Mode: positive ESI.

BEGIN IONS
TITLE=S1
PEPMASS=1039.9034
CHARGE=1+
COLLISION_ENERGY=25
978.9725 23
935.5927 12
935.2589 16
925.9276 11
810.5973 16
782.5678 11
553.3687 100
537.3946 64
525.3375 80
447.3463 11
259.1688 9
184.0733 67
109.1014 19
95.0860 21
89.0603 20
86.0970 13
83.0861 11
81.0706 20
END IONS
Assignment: By mass alone: 95.0860 C7H11+, 89.0603 C4H9O2+, 86.0970 C5H12N+, 83.0861 C6H11+, 81.0706 C6H9+. Commonly read as 89.0603 (polyethylene glycol unit), though other structures fit.

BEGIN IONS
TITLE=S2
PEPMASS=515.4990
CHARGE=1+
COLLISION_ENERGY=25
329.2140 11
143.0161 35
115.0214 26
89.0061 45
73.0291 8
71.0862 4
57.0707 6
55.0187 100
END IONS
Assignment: By mass alone: 73.0291 C3H5O2+, 57.0707 C4H9+.

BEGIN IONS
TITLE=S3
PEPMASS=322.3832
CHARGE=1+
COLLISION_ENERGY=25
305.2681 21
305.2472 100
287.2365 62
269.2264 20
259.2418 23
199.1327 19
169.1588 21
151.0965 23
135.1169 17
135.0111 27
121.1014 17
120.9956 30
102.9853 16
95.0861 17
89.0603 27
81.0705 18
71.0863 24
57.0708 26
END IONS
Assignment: By mass alone: 95.0861 C7H11+, 89.0603 C4H9O2+, 81.0705 C6H9+, 71.0863 C5H11+. Commonly read as 89.0603 (polyethylene glycol unit), though other structures fit.

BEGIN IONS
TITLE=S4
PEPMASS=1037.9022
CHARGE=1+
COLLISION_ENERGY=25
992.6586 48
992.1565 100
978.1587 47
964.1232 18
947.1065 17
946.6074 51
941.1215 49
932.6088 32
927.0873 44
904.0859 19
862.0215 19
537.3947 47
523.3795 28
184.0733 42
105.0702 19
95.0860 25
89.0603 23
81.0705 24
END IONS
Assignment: By mass alone: 105.0702 C8H9+, 95.0860 C7H11+, 89.0603 C4H9O2+, 81.0705 C6H9+. Commonly read as 89.0603 (polyethylene glycol unit), though other structures fit.

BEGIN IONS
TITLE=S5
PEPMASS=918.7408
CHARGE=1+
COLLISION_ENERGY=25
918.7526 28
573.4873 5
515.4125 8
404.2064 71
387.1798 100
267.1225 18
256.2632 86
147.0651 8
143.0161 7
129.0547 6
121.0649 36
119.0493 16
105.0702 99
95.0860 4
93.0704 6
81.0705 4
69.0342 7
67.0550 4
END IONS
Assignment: By mass alone: 105.0702 C8H9+, 93.0704 C7H9+, 69.0342 C4H5O+.

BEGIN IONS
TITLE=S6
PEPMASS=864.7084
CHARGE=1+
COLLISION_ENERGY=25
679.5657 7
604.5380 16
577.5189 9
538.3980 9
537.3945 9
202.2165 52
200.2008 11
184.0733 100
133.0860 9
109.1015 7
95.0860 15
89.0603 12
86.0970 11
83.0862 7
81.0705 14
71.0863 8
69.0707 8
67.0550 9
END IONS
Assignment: By mass alone: 109.1015 C8H13+, 95.0860 C7H11+, 89.0603 C4H9O2+, 86.0970 C5H12N+, 83.0862 C6H11+, 81.0705 C6H9+, 71.0863 C5H11+, 69.0707 C5H9+, 67.0550 C5H7+.

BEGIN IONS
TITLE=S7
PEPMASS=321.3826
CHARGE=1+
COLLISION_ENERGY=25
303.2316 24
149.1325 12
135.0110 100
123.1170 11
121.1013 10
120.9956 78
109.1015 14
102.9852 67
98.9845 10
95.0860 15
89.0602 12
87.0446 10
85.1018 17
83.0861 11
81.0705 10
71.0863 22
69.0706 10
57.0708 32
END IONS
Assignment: By mass alone: 109.1015 C8H13+, 95.0860 C7H11+, 89.0602 C4H9O2+, 87.0446 C4H7O2+, 85.1018 C6H13+, 83.0861 C6H11+, 81.0705 C6H9+, 71.0863 C5H11+, 69.0706 C5H9+, 57.0708 C4H9+.

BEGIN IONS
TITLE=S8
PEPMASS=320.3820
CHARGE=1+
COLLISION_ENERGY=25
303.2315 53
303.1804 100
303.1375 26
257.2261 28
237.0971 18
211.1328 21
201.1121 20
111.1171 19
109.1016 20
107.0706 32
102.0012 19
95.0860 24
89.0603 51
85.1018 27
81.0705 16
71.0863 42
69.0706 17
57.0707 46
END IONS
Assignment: By mass alone: 111.1171 C8H15+, 109.1016 C8H13+, 107.0706 C4H11O3+, 95.0860 C7H11+, 89.0603 C4H9O2+, 85.1018 C6H13+, 81.0705 C6H9+, 71.0863 C5H11+, 69.0706 C5H9+, 57.0707 C4H9+. Commonly read as 89.0603 (polyethylene glycol unit), though other structures fit.

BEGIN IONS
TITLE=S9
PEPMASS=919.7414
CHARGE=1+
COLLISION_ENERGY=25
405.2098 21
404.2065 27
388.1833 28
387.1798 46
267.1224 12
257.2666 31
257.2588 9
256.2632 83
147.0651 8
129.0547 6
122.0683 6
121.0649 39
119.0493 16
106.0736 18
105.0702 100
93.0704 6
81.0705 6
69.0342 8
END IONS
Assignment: By mass alone: 105.0702 C8H9+, 93.0704 C7H9+, 81.0705 C6H9+, 69.0342 C4H5O+.

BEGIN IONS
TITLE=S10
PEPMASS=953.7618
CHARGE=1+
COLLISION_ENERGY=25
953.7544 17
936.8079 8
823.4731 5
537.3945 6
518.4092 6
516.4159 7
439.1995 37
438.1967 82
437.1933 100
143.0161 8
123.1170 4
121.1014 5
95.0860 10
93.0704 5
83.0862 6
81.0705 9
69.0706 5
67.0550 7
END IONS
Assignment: Tentative composition C61H102NaO6+.

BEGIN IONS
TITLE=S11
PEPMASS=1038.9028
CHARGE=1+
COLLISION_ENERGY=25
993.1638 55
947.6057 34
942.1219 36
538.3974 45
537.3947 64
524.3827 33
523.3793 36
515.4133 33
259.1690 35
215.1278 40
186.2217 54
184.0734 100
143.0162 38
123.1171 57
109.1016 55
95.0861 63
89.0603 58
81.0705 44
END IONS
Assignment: By mass alone: 109.1016 C8H13+, 95.0861 C7H11+, 89.0603 C4H9O2+, 81.0705 C6H9+. Commonly read as 89.0603 (polyethylene glycol unit), though other structures fit.

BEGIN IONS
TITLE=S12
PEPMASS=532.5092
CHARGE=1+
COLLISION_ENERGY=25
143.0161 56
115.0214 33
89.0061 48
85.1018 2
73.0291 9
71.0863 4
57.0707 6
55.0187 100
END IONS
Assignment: By mass alone: 73.0291 C3H5O2+, 57.0707 C4H9+.

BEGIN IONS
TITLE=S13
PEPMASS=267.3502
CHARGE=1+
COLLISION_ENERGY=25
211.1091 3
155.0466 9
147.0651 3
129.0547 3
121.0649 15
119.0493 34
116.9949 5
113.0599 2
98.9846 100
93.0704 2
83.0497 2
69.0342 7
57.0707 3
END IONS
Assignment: Unassigned.

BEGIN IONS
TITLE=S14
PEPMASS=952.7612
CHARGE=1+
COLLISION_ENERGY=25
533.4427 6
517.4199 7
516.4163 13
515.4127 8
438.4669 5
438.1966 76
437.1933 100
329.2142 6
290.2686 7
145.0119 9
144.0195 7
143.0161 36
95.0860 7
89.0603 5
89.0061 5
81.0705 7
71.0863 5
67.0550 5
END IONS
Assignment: By mass alone: 95.0860 C7H11+, 81.0705 C6H9+, 67.0550 C5H7+.

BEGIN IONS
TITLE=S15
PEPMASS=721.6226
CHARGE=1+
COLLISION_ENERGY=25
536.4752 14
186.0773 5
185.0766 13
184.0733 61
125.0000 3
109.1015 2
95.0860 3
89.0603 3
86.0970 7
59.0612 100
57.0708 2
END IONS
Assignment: By mass alone: 86.0970 C5H12N+, 59.0612 C2H7N2+.

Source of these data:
Sample origin: Mus musculus
Instrument: Thermo Q Exactive Plus Orbitrap
Sample: treatment: 500 nm polystyrene microplastic; dose: 100 mg/kg body weight weekly; time: 12 weeks; material: liver; chromatography: None (Direct infusion); sample source: Liver
Data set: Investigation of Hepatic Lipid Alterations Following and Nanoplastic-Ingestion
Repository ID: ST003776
